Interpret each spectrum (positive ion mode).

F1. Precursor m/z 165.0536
strong (>30%): 91.0551 [C7H7+] 95.0501 119.0483 [C8H7O+] 123.0442 [C7H7O2+]
medium (5-30%): 77.0412 96.0605 105.0448 120.0545 124.0477 149.0460
Result: Ion formula C9H9O3+; adduct and structure open. A better scan would help confirm this. Confidence 0.93. Elutes at 20 s.

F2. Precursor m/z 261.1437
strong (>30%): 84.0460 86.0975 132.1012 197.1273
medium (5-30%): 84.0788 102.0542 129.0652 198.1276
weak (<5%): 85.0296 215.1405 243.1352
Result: Tentative composition C11H21N2O5+. A better scan would help confirm this. Elutes at 36 s.

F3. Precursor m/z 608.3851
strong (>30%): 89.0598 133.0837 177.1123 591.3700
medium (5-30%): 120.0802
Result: [M+NH4]+ of C26H54O14, probably HO-PEG13-OH, OCCOCCOCCOCCOCCOCCOCCOCCOCCOCCOCCOCCOCCO. Much of the strong signal is not assigned to this ion. Elutes at 203 s.

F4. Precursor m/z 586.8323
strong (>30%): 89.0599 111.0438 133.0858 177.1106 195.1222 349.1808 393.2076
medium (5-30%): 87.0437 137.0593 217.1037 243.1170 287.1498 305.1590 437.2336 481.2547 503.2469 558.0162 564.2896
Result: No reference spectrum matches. Formula: undetermined. Fragments with one fitting formula: 89.0599 C4H9O2+, 87.0437 C4H7O2+. Commonly read as 89.0599 (polyethylene glycol unit), though other structures fit. Elutes at 227 s.

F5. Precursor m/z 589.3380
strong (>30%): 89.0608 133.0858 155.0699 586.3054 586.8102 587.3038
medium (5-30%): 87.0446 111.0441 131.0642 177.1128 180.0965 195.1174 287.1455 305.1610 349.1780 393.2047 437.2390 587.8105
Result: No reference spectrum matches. Formula: undetermined. Fragments with one fitting formula: 111.0441 C6H7O2+, 87.0446 C4H7O2+. Elutes at 228 s.

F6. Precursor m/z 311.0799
strong (>30%): 108.0448 [C6H6NO+] 156.0108 [C6H6NO2S+ (piece *S(=O)(=O)c1ccc(N)cc1)] 156.0760 [C6H10N3O2+ (piece *Nc1cc(OC)nc(OC)n1)]
medium (5-30%): 92.0508 141.0527 154.0603 [C6H8N3O2+ (piece *Nc1cc(OC)nc(OC)n1)] 155.0676 157.0782 173.0572 218.0223 [C6H8N3O4S+ (piece *S(=O)(=O)Nc1cc(OC)nc(OC)n1)] 245.1016 [C12H13N4O2+] 311.0794 [precursor]
weak (<5%): 127.0494 [C5H7N2O2+] 157.0130 157.0471 230.0779
Result: [M+H]+ of C12H14N4O4S, probably Sulfadimethoxine, COc1cc(NS(=O)(=O)c2ccc(N)cc2)nc(OC)n1. Confidence 0.79. Elutes at 231 s.
Chance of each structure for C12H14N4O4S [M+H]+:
  Sulfadimethoxine, COc1cc(NS(=O)(=O)c2ccc(N)cc2)nc(OC)n1 (0.79)
  sulphamoprine, COc1cc(OC)nc(NS(=O)(=O)c2ccc(N)cc2)n1 (0.09)
  Sulfadoxine, COc1ncnc(NS(=O)(=O)c2ccc(N)cc2)c1OC (0.05)
  something else (0.07)

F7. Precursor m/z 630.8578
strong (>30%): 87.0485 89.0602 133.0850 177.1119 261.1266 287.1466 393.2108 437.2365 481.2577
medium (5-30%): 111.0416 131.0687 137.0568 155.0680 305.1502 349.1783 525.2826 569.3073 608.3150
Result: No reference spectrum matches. Formula: undetermined. Fragments with one fitting formula: 89.0602 C4H9O2+. Commonly read as 89.0602 (polyethylene glycol unit), though other structures fit. Elutes at 232 s.

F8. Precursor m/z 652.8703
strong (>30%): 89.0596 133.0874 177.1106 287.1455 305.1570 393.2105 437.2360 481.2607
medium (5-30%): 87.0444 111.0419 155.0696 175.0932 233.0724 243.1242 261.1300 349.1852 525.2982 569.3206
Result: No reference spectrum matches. Formula: undetermined. Fragments with one fitting formula: 89.0596 C4H9O2+, 87.0444 C4H7O2+. Commonly read as 89.0596 (polyethylene glycol unit), though other structures fit. Elutes at 233 s.

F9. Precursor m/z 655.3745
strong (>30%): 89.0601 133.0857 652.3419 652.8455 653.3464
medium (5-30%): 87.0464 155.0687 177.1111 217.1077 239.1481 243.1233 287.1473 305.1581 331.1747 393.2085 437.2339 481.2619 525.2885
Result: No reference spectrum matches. Formula: undetermined. Fragments with one fitting formula: 89.0601 C4H9O2+. Commonly read as 89.0601 (polyethylene glycol unit), though other structures fit. Elutes at 234 s.

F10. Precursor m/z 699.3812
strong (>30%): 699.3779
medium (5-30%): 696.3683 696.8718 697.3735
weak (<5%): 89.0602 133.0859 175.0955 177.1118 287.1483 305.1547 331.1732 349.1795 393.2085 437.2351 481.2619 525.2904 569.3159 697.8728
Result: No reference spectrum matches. Formula: undetermined. Fragments with one fitting formula: 133.0859 C6H13O3+, 89.0602 C4H9O2+. Commonly read as 133.0859 (polyethylene glycol unit), though other structures fit. Elutes at 236 s.

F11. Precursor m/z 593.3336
strong (>30%): 343.1647 [C19H23N2O4+] 344.1718 [C19H24N2O4+•] 593.3329 [precursor]
medium (5-30%): 345.1748 468.2481 [C26H34N3O5+] 469.2556 [C28H37O6+] 470.2613 591.3155
weak (<5%): 271.1414 466.2346 467.2386 591.6520
Result: Likely formula C33H44N4O6 ([M+H]+, ion C33H45N4O6+). Class: Tetrapyrroles and derivatives. Confidence 0.88. Elutes at 247 s.
Chance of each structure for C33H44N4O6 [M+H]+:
  CCC1=C(C)C(=O)NC1CC1=NC(=Cc2[nH]c(CC3NC(=O)C(CC)C3C)c(C)c2CCC(=O)O)C(CCC(=O)O)=C1C (in silico) (0.12)
  CCC=C(C)C(Cc1[nH]c(C=C2N=C(CC3NC(=O)C(C)=C3CC)C(C)=C2CCC(=O)O)c(CCC(=O)O)c1C)NC=O (0.04)
  something else (0.84)

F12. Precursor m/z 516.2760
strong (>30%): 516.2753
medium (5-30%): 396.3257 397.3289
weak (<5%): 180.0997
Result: Tentative composition C27H43NNaO5S+. Another ion of the same compound would help confirm this. Elutes at 253 s.

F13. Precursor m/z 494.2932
strong (>30%): 396.3251 [C27H42NO+] 414.3365 [C27H44NO2+] 415.3396
medium (5-30%): 397.3290 494.2922 [precursor]
weak (<5%): 398.3280 416.3378
Result: Likely formula C27H43NO5S ([M+H]+, ion C27H44NO5S+). Confidence 0.81. Elutes at 254 s.

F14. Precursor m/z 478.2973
strong (>30%): 380.3304 [C27H42N+] 381.3320 398.3422 [C27H44NO+] 478.3004 [precursor]
medium (5-30%): 382.3409 399.3447
Result: Tentative composition C27H44NO4S+. Class: Steroids and steroid derivatives. Confidence 0.63. Elutes at 265 s.

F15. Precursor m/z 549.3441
strong (>30%): 299.1754 [C18H23N2O2+] 300.1823 [C18H24N2O2+•] 549.3444 [precursor]
medium (5-30%): 301.1844 424.2601 425.2660 [C27H37O4+] 426.2697
weak (<5%): 302.1898
Result: Likely formula C32H44N4O4 ([M+H]+, ion C32H45N4O4+). A better scan would help confirm this. Confidence 0.87. Elutes at 276 s.

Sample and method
Organism or sample type: Homo sapiens
MS platform: impact
Sample metadata: clinical group: Crohn's disease; material: feces; treatment: surgery (ileocolonic resection or colectomy)
Project: SEED Grants - IBD Fecal
